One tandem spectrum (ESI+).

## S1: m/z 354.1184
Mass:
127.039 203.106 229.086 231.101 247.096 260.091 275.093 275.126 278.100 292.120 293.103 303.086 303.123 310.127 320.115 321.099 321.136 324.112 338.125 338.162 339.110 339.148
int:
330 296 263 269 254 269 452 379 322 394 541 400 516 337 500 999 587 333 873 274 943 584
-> Best ion formula, uncertain: C16H20NO8+. Another ion of the same compound would help confirm this. Retention time: 3.1 min.

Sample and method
Source given for the study: environmental samples
Instrument: Q Exactive
Preparation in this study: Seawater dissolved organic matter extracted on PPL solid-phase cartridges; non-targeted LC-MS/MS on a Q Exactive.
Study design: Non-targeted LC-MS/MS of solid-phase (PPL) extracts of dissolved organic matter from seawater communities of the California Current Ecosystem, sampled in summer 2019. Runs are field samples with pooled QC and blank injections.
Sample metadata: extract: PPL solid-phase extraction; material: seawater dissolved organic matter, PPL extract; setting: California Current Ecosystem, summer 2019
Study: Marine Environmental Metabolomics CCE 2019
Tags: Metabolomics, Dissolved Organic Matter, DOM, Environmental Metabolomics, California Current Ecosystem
